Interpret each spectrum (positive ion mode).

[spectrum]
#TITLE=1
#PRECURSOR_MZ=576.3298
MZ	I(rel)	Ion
104.1070	14	C5H14NO+
184.0730	100	C5H15NO4P+
185.0764	5
393.2634	8	C23H37O5+
517.2578	10	C25H42O9P+ (C3H9N lost)
558.3187	5	C28H49NO8P+ (H2O lost)
576.3349	6	C28H51NO9P+ precursor
Call: Ion C28H51NO9P+, likely [M+H]+ of C28H50NO9P; structure open. Likely class: Glycerophospholipids. Confidence 0.78. Retention 5.3 min.

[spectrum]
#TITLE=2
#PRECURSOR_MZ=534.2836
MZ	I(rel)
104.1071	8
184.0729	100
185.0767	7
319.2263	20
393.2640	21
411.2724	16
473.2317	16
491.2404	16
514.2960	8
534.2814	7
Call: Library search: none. Formula: undetermined. Neutral losses: C2H8NO4P to 393.2640. Low-mass fragments fit 104.1071 C5H14NO+. Retention 5.3 min.

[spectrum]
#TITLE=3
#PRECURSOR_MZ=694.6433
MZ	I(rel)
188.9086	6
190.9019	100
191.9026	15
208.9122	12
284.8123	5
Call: Reads as inorganic or metal-containing ion. Confidence 0.80. Retention 10.0 min.

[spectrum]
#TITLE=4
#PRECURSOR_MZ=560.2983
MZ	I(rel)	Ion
98.9844	6	H4O4P+
102.0548	100	C4H8NO2+
103.0577	10
119.0847	6	C9H11+
120.0656	5	C4H10NO3+
184.0747	9	C12H10NO+
203.1794	7	C15H23+
361.2738	30	C23H37O3+
362.2721	5
388.2846	6	C24H38NO3+
Call: Ion C27H47NO9P+, likely [M+H]+ of C27H46NO9P; structure open. Confidence 0.86. Retention 6.6 min.
Candidates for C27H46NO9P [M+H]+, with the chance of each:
- CCCCCC=CCC=CCC=CCC=CCCCC(=O)OC(CO)COP(=O)(O)OCCNCC(=O)O (in silico): 0.05
- CCCCCC=CCC=CCC=CCC=CCCCC(=O)OC(CO)COP(=O)(O)OCC(N)C(=O)OC (in silico): 0.05
- not listed: 0.90

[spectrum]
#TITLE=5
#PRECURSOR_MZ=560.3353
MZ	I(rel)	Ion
104.1071	21	C5H14NO+
124.9994	4	C2H6O4P+
184.0730	100	C5H15NO4P+
185.0760	7
542.3228	12	C28H49NO7P+ (H2O lost)
Call: Ion C28H51NO8P+, likely [M+H]+ of C28H50NO8P; structure open. Likely class: Glycerophospholipids. Confidence 0.99. Retention 5.7 min.

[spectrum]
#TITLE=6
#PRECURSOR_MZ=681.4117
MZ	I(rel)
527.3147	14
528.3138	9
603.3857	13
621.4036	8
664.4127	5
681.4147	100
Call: Ion formula C42H58NaO6+; adduct and structure open. A better scan would help confirm this. Retention 8.5 min.

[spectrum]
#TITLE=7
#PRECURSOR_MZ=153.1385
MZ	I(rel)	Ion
79.0531	2
96.0797	10	C6H10N+ (C3H7N lost)
98.0841	4
111.0931	4
125.1064	8	C7H13N2+ (C2H4 lost)
153.1382	100	C9H17N2+ precursor
Call: Ion formula C9H17N2+; adduct and structure open. A better scan would help confirm this. Confidence 0.98. Retention 10.9 min.

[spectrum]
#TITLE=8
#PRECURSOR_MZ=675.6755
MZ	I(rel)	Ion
111.1184	14
123.1143	9
125.1319	9	C9H17+
128.1061	11	C7H14NO+
184.8859	7
284.8168	8
303.3073	8
321.3153	39	C22H41O+
338.3408	100	C22H44NO+
339.3464	23
Call: A weak lead: FA 22:1 amide, C22H43NO, [2M+H]+. This ion alone may not settle the call. Confidence 0.87. Retention 9.6 min.

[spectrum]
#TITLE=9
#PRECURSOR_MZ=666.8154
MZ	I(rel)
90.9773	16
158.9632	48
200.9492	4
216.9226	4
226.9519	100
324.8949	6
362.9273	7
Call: Reads as inorganic or metal-containing ion. Confidence 0.80. Retention 11.2 min.

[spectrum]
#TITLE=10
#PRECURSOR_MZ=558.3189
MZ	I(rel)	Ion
104.1071	17	C5H14NO+
124.9987	4
184.0730	100	C5H15NO4P+
185.0767	6
540.3090	15	C28H47NO7P+ (H2O lost)
541.3110	5
Call: A weak lead: LPC 20:5;O, C28H48NO8P, [M+H]+. Confidence 0.66. Retention 5.5 min.

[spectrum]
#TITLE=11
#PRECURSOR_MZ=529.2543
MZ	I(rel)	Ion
176.9916	40	C3H7NaO5P+
195.0025	100	C3H9NaO6P+
198.9723	9
269.0417	10
335.2566	36
336.2594	9
437.2075	15
455.2152	10	C21H37NaO7P+ (C3H6O2 lost)
511.2396	11
529.2538	85	C24H43NaO9P+ precursor
Call: A weak lead: LPG 18:3, C24H43O9P, [M+Na]+. Confidence 0.53. Retention 6.8 min.

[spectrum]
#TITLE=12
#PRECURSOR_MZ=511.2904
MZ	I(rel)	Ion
131.0854	41	C10H11+
145.1008	41	C11H13+
147.1168	32	C11H15+
159.1169	68	C12H15+
169.1003	34	C13H13+
171.1170	37	C13H15+
173.1320	90	C13H17+
239.1792	65	C18H23+
257.1902	100	C18H25O+
349.2376	88	C21H33O4+
Call: A weak lead: MGMG 18:5, C27H42O9, [M+H]+. Confidence 0.66. Retention 5.4 min.

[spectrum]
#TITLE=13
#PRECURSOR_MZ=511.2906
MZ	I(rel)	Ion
131.0852	44	C10H11+
145.1008	42	C11H13+
159.1165	56	C12H15+
169.1010	29	C13H13+
171.1165	32	C13H15+
173.1321	79	C13H17+
183.1168	38	C14H15+
239.1791	57	C18H23+
257.1895	100	C18H25O+
349.2370	80	C21H33O4+
Call: A weak lead: MGMG 18:5, C27H42O9, [M+H]+. Confidence 0.66. Retention 5.4 min.

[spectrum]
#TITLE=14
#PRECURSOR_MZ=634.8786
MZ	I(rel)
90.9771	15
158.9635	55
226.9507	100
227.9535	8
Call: Reads as inorganic or metal-containing ion. Confidence 0.80. Retention 11.4 min.

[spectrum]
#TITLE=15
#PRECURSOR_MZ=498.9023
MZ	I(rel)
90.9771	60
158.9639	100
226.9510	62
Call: Probably not a sample metabolite as such: salt cluster ion, C7H3O10F6Na6+. Confidence 0.96. Retention 11.4 min.

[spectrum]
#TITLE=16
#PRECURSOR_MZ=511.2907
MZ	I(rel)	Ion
131.0849	39	C10H11+
145.1008	38	C11H13+
159.1163	65	C12H15+
169.1011	32	C13H13+
171.1160	38	C13H15+
173.1322	84	C13H17+
183.1163	43	C14H15+
239.1788	56	C18H23+
257.1897	100	C18H25O+
349.2369	76	C21H33O4+
Call: A weak lead: MGMG 18:5, C27H42O9, [M+H]+. Confidence 0.66. Retention 5.5 min.

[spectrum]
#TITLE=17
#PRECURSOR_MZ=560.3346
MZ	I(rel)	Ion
86.0968	4	C5H12N+
104.1070	16	C5H14NO+
184.0733	100	C5H15NO4P+
185.0769	5
499.2456	7
542.3257	16	C28H49NO7P+ (H2O lost)
543.3270	5
Call: Ion C28H51NO8P+, likely [M+H]+ of C28H50NO8P; structure open. Likely class: Glycerophospholipids. Confidence 0.99. Retention 5.6 min.

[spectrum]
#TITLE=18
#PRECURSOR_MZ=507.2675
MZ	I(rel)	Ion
176.9917	44	C3H7NaO5P+
195.0025	100	C3H9NaO6P+
269.0384	14
311.2542	14	C17H36NaO3+
312.2597	6
313.2732	53	C19H37O3+
314.2765	12
415.2232	12
505.2532	20
507.2691	51	C22H45NaO9P+ precursor
Call: Likely the lipid LPG 16:0 (C22H45O9P, [M+Na]+). Confidence 0.81. Retention 7.5 min.

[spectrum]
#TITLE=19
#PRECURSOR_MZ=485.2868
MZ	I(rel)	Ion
98.9836	11	H4O4P+
155.0087	15
173.0199	5	C3H10O6P+
311.2602	21
313.2739	100	C19H37O3+
314.2766	19
Call: A weak lead: LPG 16:0, C22H45O9P, [M+H]+. A better scan would help confirm this. Confidence 0.66. Retention 7.6 min.

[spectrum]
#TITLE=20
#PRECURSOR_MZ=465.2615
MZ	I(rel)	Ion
83.0856	8	C6H11+
97.1015	9	C7H13+
98.9845	42	H4O4P+
121.1004	5	C9H13+
135.1180	5
155.0102	100	C3H8O5P+
237.2219	7	C16H29O+
311.2584	67	C19H35O3+
312.2601	14
Call: A weak lead: LPG 16:1, C22H43O9P, [M+H-H2O]+. Confidence 0.66. Retention 7.3 min.

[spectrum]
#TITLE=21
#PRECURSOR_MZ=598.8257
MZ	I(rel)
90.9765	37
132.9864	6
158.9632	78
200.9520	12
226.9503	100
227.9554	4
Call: Reads as inorganic or metal-containing ion. Confidence 0.80. Retention 11.3 min.

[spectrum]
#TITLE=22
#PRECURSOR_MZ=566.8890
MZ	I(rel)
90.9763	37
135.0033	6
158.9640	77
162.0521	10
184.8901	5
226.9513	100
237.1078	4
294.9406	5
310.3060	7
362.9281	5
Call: Reads as inorganic or metal-containing ion. Confidence 0.80. Retention 11.2 min.

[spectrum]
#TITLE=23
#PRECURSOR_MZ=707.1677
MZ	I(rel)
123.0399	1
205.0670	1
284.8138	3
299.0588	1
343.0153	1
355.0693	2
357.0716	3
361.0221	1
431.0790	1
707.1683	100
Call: Reads as siloxane background ion. A better scan would help confirm this. Confidence 0.93. Retention 9.7 min.

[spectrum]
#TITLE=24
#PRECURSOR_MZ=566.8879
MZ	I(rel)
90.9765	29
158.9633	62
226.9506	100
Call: Reads as inorganic or metal-containing ion. Confidence 0.80. Retention 11.3 min.

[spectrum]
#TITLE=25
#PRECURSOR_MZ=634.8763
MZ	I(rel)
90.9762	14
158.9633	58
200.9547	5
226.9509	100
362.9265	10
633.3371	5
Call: Reads as inorganic or metal-containing ion. Confidence 0.80. Retention 11.4 min.

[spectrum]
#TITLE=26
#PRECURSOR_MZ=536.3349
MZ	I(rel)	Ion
104.1071	18	C5H14NO+
184.0733	100	C5H15NO4P+
185.0759	5
518.3231	19	C26H49NO7P+ (H2O lost)
519.3269	5
Call: Ion C26H51NO8P+, likely [M+H]+ of C26H50NO8P; structure open. Likely class: Glycerophospholipids. Confidence 0.80. Retention 5.6 min.

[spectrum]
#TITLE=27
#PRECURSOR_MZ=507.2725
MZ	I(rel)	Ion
93.0704	11	C7H9+
121.1010	11	C9H13+
135.1160	11	C10H15+
147.1170	9	C11H15+
155.0096	13	C3H8O5P+
159.1171	7	C12H15+
173.0201	15	C3H10O6P+
261.2218	10	C18H29O+
335.2578	100	C21H35O3+
336.2633	18
Call: Likely the lipid LPG 18:3 (C24H43O9P, [M+H]+). Confidence 0.74. Retention 6.8 min.

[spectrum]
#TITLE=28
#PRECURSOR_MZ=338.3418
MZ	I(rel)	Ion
83.0857	79	C6H11+
95.0858	66	C7H11+
97.0651	44	C6H9O+
97.1018	100	C7H13+
109.1011	36	C8H13+
114.0918	46	C6H12NO+
121.1010	52	C9H13+
135.1167	78	C10H15+
149.1326	36	C11H17+
338.3408	53	C22H44NO+ precursor
Call: Ion C22H44NO+, likely [M+H]+ of C22H43NO; structure open. Likely class: Fatty Acyls. Confidence 0.96. Retention 9.5 min.

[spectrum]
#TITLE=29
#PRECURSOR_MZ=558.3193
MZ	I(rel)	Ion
104.1075	13	C5H14NO+
184.0730	100	C5H15NO4P+
185.0761	6
540.3069	15	C28H47NO7P+ (H2O lost)
541.3124	4
Call: Ion C28H49NO8P+, likely [M+H]+ of C28H48NO8P; structure open. Likely class: Glycerophospholipids. Confidence 0.90. Retention 5.5 min.

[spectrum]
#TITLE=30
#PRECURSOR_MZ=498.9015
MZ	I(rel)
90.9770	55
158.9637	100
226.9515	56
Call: Probably not a sample metabolite as such: salt cluster ion, C7H3O10F6Na6+. Confidence 0.96. Retention 11.4 min.

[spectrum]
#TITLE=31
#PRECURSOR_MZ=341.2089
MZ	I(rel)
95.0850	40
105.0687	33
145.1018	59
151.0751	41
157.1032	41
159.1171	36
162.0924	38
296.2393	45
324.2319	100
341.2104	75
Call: Ion formula probably C20H30NaO3+. Some main peaks are unassigned, so the spectrum may be mixed. Retention 6.7 min.

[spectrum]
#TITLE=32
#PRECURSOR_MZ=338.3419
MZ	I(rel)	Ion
81.0700	50	C6H9+
83.0859	68	C6H11+
95.0854	66	C7H11+
97.1008	100	C7H13+
111.1166	48	C8H15+
114.0917	45	C6H12NO+
121.1008	59	C9H13+
135.1168	61	C10H15+
149.1322	68	C11H17+
338.3425	48	C22H44NO+ precursor
Call: Ion C22H44NO+, likely [M+H]+ of C22H43NO; structure open. Likely class: Fatty Acyls. Confidence 0.95. Retention 10.1 min.

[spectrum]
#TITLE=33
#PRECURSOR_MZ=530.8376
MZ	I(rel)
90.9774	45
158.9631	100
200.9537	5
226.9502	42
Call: Probably not a sample metabolite as such: salt cluster ion, C5H9O12Cl2Na7K+. Confidence 0.85. Retention 11.1 min.

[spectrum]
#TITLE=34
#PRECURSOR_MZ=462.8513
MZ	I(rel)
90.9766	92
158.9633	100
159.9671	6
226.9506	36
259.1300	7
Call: Probably not a sample metabolite as such: salt cluster ion, C4H8O10Cl2Na6K+. Confidence 0.87. Retention 11.3 min.

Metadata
Species: Macrocystis
Mass spectrometer: maXis
Study design: Untargeted LC-MS/MS profiling of extracts from different seaweed species collected in Hawaii. The design compares species; there are no interventions.
Preparation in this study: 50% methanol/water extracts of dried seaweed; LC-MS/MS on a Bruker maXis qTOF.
Sample: material: seaweed thallus; extract: 50% methanol/water
Study: Macroalgae samples from Kona, HI
